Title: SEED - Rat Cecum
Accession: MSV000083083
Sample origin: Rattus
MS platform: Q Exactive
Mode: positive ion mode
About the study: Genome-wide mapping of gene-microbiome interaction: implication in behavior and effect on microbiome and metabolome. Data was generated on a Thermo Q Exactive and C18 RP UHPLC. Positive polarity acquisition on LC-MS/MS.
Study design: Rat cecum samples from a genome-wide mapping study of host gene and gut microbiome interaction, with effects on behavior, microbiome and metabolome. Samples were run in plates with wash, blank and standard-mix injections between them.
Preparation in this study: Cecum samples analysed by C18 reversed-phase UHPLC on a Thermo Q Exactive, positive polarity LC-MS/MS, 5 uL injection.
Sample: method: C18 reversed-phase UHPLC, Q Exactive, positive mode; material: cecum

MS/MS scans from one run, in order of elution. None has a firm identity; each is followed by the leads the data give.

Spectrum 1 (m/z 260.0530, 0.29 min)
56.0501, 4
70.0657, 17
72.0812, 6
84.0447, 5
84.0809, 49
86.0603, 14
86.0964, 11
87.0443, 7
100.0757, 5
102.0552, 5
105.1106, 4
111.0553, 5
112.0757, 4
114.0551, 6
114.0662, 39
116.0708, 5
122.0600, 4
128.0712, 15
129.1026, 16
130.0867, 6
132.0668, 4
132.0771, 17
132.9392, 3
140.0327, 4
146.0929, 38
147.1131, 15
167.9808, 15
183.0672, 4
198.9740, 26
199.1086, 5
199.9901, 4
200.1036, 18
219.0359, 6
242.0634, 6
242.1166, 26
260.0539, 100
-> Best ion formula, uncertain: C11H11NNaO5+. Another ion of the same compound would help confirm this.

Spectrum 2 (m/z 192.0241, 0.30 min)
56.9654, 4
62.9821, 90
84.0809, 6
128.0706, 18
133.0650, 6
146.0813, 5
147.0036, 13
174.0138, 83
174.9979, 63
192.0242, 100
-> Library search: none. No confident formula. Neutral losses: NH3 to 174.9979, H2O to 174.0138, CH3NO to 147.0036, C5H7NO3 to 62.9821.

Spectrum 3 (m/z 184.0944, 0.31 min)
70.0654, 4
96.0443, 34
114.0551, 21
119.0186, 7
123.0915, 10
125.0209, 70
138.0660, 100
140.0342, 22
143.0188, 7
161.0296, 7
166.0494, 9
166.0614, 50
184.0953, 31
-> [M+Na]+ of C7H15NO3; best candidate, uncertain: Carnitine, C[N+](C)(C)CC(O)CC(=O)O. Estimated probability 0.54.
Peaks: 184.0953 = C7H15NNaO3+ (precursor); 125.0209 = C4H6NaO3+ (loss of C3H9N); 114.0551 = C5H8NO2+ (loss of C2H7NaO); 96.0443 = C5H6NO+ (loss of C2H9NaO2); 70.0654 = C4H8N+
Chance of each structure for C7H16NO3 [M+Na]+: Carnitine, C[N+](C)(C)CC(O)CC(=O)O: 0.54; something else: 0.46

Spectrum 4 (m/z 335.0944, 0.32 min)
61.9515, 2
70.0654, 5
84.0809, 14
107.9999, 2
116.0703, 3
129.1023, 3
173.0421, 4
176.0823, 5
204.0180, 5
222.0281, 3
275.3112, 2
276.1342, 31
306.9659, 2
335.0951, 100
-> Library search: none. No confident formula. Neutral losses: C6H10O5 to 173.0421. Small ions: 129.1023 C6H13N2O+, 116.0703 C5H10NO2+, 84.0809 C5H10N+, 70.0654 C4H8N+. Commonly read as 84.0809 (lysine or pipecolate immonium), though other structures fit.

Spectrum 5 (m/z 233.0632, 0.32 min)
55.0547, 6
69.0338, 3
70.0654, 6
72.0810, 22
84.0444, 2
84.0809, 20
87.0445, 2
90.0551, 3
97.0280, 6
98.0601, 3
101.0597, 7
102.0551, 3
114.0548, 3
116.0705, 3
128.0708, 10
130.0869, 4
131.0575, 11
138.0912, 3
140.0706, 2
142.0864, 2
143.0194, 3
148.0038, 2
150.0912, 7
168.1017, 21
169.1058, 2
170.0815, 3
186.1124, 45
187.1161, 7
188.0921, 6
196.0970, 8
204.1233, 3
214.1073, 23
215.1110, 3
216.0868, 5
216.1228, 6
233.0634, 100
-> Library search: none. No confident formula. Small ions: 140.0706 C7H10NO2+, 128.0708 C6H10NO2+, 114.0548 C5H8NO2+, 102.0551 C4H8NO2+, 101.0597 C5H9O2+, 98.0601 C5H8NO+, 90.0551 C3H8NO2+, 84.0444 C4H6NO+, 70.0654 C4H8N+, 69.0338 C4H5O+, 55.0547 C4H7+.

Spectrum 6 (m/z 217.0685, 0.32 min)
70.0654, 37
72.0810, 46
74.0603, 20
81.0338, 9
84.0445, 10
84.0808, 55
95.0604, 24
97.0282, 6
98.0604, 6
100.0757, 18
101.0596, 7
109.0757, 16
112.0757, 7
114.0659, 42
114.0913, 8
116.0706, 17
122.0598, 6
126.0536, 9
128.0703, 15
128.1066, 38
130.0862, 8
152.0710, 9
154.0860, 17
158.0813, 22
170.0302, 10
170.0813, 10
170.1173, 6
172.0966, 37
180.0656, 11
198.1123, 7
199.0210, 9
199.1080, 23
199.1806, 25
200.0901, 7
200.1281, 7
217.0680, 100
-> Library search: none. No confident formula. Small ions: 152.0710 C8H10NO2+, 114.0659 C4H8N3O+, 112.0757 C6H10NO+, 109.0757 C6H9N2+, 101.0596 C5H9O2+, 98.0604 C5H8NO+, 97.0282 C5H5O2+, 95.0604 C5H7N2+, 84.0445 C4H6NO+, 81.0338 C5H5O+, 74.0603 C3H8NO+, 70.0654 C4H8N+. Commonly read as 84.0445 (glutamate or glutamine fragment), 70.0654 (proline immonium), though other structures fit.

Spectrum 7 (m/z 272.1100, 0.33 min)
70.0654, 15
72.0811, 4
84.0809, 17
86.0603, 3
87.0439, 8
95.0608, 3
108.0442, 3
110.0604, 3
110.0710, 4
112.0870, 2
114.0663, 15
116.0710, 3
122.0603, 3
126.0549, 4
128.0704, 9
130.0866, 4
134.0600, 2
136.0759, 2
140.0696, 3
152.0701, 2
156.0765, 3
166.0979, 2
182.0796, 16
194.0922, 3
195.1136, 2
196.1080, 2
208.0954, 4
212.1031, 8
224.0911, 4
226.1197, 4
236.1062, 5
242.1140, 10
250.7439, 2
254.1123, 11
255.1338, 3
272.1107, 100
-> Best ion formula, uncertain: C10H19NNaO6+. Another ion of the same compound would help confirm this. Estimated probability 0.87.
Peaks: 272.1107 = C10H19NNaO6+ (precursor); 182.0796 = C7H13NNaO3+ (loss of C3H6O3); 152.0701 = C8H10NO2+; 136.0759 = C8H10NO+; 134.0600 = C8H8NO+; 130.0866 = C6H12NO2+; 128.0704 = C6H10NO2+; 126.0549 = C6H8NO2+; 122.0603 = C7H8NO+; 110.0604 = C6H8NO+; 108.0442 = C6H6NO+; 87.0439 = C4H7O2+; 86.0603 = C4H8NO+; 84.0809 = C5H10N+; 72.0811 = C4H10N+; 70.0654 = C4H8N+

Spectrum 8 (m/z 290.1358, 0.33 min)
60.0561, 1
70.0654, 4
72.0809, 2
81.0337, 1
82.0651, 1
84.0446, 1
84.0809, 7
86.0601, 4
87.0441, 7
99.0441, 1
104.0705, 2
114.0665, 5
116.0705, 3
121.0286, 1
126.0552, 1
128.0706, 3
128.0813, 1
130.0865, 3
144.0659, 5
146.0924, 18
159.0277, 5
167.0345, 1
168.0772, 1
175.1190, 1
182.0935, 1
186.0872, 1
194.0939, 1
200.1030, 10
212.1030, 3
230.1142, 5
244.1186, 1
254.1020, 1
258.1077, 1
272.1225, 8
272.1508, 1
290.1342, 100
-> Best ion formula, uncertain: C11H20N3O6+. This scan alone may not settle the call. Estimated probability 0.76.
Peaks: 290.1342 = C11H20N3O6+ (precursor); 258.1077 = C10H16N3O5+ (loss of CH4O); 230.1142 = C9H16N3O4+ (loss of C2H4O2); 212.1030 = C9H14N3O3+ (loss of C2H6O3); 200.1030 = C8H14N3O3+ (loss of C3H6O3); 186.0872 = C7H12N3O3+; 168.0772 = C7H10N3O2+; 167.0345 = C8H7O4+; 159.0277 = C4H5N3O4+•; 146.0924 = C5H12N3O2+; 144.0659 = C6H10NO3+; 130.0865 = C6H12NO2+; 128.0813 = C5H10N3O+; 128.0706 = C6H10NO2+; 126.0552 = C6H8NO2+; 121.0286 = C7H5O2+; 116.0705 = C5H10NO2+; 114.0665 = C4H8N3O+; 104.0705 = C4H10NO2+; 99.0441 = C5H7O2+; 87.0441 = C4H7O2+; 86.0601 = C4H8NO+; 84.0809 = C5H10N+; 84.0446 = C4H6NO+; 82.0651 = C5H8N+; 81.0337 = C5H5O+; 72.0809 = C4H10N+; 70.0654 = C4H8N+

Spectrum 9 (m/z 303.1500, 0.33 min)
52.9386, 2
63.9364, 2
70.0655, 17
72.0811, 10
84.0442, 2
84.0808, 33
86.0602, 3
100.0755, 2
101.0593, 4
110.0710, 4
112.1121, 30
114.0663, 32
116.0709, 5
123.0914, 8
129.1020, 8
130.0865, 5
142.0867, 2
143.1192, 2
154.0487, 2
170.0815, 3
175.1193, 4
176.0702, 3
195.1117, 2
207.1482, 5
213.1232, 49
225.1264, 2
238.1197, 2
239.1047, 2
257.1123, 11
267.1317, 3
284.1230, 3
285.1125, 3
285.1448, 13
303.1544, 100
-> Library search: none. No confident formula. Small ions: 170.0815 C8H12NO3+, 142.0867 C7H12NO2+, 130.0865 C6H12NO2+, 123.0914 C7H11N2+, 116.0709 C5H10NO2+, 114.0663 C4H8N3O+, 112.1121 C7H14N+, 110.0710 C5H8N3+, 86.0602 C4H8NO+, 84.0808 C5H10N+, 72.0811 C4H10N+, 70.0655 C4H8N+. Commonly read as 84.0808 (lysine or pipecolate immonium), 70.0655 (proline immonium), though other structures fit.

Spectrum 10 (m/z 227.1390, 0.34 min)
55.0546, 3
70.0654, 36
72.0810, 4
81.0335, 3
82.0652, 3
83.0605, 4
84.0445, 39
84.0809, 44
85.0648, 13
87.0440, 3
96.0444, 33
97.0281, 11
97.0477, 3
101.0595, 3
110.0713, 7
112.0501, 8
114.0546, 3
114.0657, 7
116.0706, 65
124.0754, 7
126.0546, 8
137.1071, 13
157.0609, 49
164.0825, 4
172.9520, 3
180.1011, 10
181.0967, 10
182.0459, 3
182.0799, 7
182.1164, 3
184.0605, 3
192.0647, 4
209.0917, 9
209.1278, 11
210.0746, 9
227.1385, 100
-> Likely formula C11H18N2O3 ([M+H]+, ion C11H19N2O3+). Class: Carboxylic acids and derivatives. Estimated probability 0.77.
Peaks: 227.1385 = C11H19N2O3+ (precursor); 209.1278 = C11H17N2O2+ (loss of H2O); 181.0967 = C9H13N2O2+ (loss of C2H6O); 180.1011 = C10H14NO2+ (loss of CH5NO); 157.0609 = C6H9N2O3+ (loss of C5H10); 137.1071 = C8H13N2+ (loss of C3H6O3); 126.0546 = C6H8NO2+; 124.0754 = C7H10NO+; 116.0706 = C5H10NO2+; 114.0546 = C5H8NO2+; 101.0595 = C5H9O2+; 97.0281 = C5H5O2+; 96.0444 = C5H6NO+; 87.0440 = C4H7O2+; 85.0648 = C5H9O+; 84.0809 = C5H10N+; 84.0445 = C4H6NO+; 83.0605 = C4H7N2+; 82.0652 = C5H8N+; 81.0335 = C5H5O+; 72.0810 = C4H10N+; 70.0654 = C4H8N+; 55.0546 = C4H7+

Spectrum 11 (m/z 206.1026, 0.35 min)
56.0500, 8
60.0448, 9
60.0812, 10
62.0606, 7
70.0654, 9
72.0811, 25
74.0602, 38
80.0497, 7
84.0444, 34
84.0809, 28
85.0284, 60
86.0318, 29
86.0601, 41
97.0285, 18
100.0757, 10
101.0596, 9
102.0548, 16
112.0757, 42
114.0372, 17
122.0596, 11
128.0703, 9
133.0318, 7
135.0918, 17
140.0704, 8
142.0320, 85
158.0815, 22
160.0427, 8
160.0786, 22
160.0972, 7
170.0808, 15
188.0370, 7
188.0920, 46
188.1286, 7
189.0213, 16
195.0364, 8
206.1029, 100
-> Composition C8H16NO5+; not identified further. Estimated probability 0.94.
Peaks: 206.1029 = C8H16NO5+ (precursor); 188.0920 = C8H14NO4+ (loss of H2O); 170.0808 = C8H12NO3+ (loss of 2 H2O); 160.0972 = C7H14NO3+ (loss of CH2O2); 158.0815 = C7H12NO3+ (loss of CH4O2); 140.0704 = C7H10NO2+ (loss of CH6O3); 128.0703 = C6H10NO2+ (loss of C2H6O3); 122.0596 = C7H8NO+ (loss of CH8O4); 112.0757 = C6H10NO+ (loss of C2H6O4); 102.0548 = C4H8NO2+; 101.0596 = C5H9O2+; 100.0757 = C5H10NO+; 97.0285 = C5H5O2+; 86.0601 = C4H8NO+; 85.0284 = C4H5O2+; 84.0809 = C5H10N+; 84.0444 = C4H6NO+; 80.0497 = C5H6N+; 74.0602 = C3H8NO+; 72.0811 = C4H10N+; 70.0654 = C4H8N+; 62.0606 = C2H8NO+; 60.0812 = C3H10N+; 60.0448 = C2H6NO+; 56.0500 = C3H6N+

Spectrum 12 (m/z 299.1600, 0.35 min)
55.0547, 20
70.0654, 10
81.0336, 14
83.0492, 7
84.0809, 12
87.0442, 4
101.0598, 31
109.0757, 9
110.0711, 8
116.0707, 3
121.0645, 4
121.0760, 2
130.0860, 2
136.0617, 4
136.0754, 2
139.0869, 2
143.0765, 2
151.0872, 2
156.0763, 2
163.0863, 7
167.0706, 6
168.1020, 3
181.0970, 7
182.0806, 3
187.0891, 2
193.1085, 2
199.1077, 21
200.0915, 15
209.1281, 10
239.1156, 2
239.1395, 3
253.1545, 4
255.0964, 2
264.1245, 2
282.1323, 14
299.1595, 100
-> Best ion formula, uncertain: C14H23N2O5+. This scan alone may not settle the call. Estimated probability 0.82.
Peaks: 299.1595 = C14H23N2O5+ (precursor); 282.1323 = C14H20NO5+ (loss of NH3); 255.0964 = C11H15N2O5+ (loss of C3H8); 253.1545 = C13H21N2O3+ (loss of CH2O2); 239.1395 = C12H19N2O3+ (loss of C2H4O2); 209.1281 = C11H17N2O2+ (loss of C3H6O3); 200.0915 = C9H14NO4+ (loss of C5H9NO); 199.1077 = C9H15N2O3+; 182.0806 = C9H12NO3+; 181.0970 = C9H13N2O2+; 168.1020 = C9H14NO2+; 167.0706 = C9H11O3+; 163.0863 = C9H11N2O+; 151.0872 = C8H11N2O+; 139.0869 = C7H11N2O+; 136.0754 = C8H10NO+; 130.0860 = C6H12NO2+; 121.0760 = C7H9N2+; 121.0645 = C8H9O+; 116.0707 = C5H10NO2+; 109.0757 = C6H9N2+; 101.0598 = C5H9O2+; 87.0442 = C4H7O2+; 84.0809 = C5H10N+; 83.0492 = C5H7O+; 81.0336 = C5H5O+; 70.0654 = C4H8N+; 55.0547 = C4H7+

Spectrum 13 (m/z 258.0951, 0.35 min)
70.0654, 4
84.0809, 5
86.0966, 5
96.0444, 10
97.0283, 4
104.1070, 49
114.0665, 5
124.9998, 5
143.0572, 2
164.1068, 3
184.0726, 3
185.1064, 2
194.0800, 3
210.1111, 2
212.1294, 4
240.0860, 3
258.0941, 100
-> Best ion formula, uncertain: C9H17NNaO6+. Another ion of the same compound would help confirm this. Estimated probability 0.61.
Peaks: 258.0941 = C9H17NNaO6+ (precursor); 104.1070 = C5H14NO+; 97.0283 = C5H5O2+; 96.0444 = C5H6NO+; 86.0966 = C5H12N+; 84.0809 = C5H10N+; 70.0654 = C4H8N+

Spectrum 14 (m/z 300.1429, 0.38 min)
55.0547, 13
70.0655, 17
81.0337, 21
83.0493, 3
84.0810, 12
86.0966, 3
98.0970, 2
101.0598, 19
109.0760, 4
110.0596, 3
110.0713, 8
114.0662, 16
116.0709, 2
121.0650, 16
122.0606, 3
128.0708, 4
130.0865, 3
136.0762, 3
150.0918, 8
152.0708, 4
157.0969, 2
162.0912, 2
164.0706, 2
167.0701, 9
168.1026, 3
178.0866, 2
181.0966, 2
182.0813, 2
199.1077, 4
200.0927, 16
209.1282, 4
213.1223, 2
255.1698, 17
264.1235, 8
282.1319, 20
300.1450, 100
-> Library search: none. No confident formula. Neutral losses: H2O to 282.1319. Small ions: 168.1026 C9H14NO2+, 152.0708 C8H10NO2+, 150.0918 C9H12NO+, 136.0762 C8H10NO+, 130.0865 C6H12NO2+, 128.0708 C6H10NO2+, 122.0606 C7H8NO+, 121.0650 C8H9O+, 116.0709 C5H10NO2+, 114.0662 C4H8N3O+, 110.0713 C5H8N3+, 109.0760 C6H9N2+, 101.0598 C5H9O2+, 98.0970 C6H12N+, 86.0966 C5H12N+, 84.0810 C5H10N+, 83.0493 C5H7O+, 81.0337 C5H5O+, 70.0655 C4H8N+, 55.0547 C4H7+. Commonly read as 110.0713 (histidine immonium), 84.0810 (lysine or pipecolate immonium), 70.0655 (proline immonium), though other structures fit.

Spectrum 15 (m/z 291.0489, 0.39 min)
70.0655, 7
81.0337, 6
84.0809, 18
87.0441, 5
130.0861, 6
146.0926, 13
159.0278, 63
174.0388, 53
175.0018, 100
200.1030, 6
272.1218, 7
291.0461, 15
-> [M+K]+ of C10H12N4O4; best candidate, uncertain: Deoxyinosine, O=c1[nH]cnc2c1ncn2C1CC(O)C(CO)O1. Estimated probability 0.62.
Peaks: 291.0461 = C10H12KN4O4+ (precursor); 174.0388 = C4H6N4O4+•; 87.0441 = C4H7O2+; 84.0809 = C5H10N+; 81.0337 = C5H5O+; 70.0655 = C4H8N+
Chance of each structure for C10H12N4O4 [M+K]+: Deoxyinosine, O=c1[nH]cnc2c1ncn2C1CC(O)C(CO)O1: 0.62; something else: 0.38

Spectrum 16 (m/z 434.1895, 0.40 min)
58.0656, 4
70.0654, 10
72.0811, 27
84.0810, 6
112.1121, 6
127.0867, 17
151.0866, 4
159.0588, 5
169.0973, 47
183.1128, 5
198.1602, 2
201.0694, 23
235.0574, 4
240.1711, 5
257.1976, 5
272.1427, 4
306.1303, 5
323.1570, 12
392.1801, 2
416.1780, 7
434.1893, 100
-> Likely formula C17H31N5O4S2 ([M+H]+, ion C17H32N5O4S2+). Class: Carboxylic acids and derivatives. Estimated probability 0.87.
Peaks: 434.1893 = C17H32N5O4S2+ (precursor); 416.1780 = C17H30N5O3S2+ (loss of H2O); 323.1570 = C12H27N4O2S2+; 306.1303 = C12H24N3O2S2+; 272.1427 = C12H22N3O2S+; 257.1976 = C12H25N4O2+; 240.1711 = C12H22N3O2+; 198.1602 = C10H20N3O+; 183.1128 = C9H15N2O2+; 169.0973 = C8H13N2O2+; 159.0588 = C6H11N2OS+; 151.0866 = C8H11N2O+; 127.0867 = C6H11N2O+; 112.1121 = C7H14N+; 84.0810 = C5H10N+; 72.0811 = C4H10N+; 70.0654 = C4H8N+; 58.0656 = C3H8N+
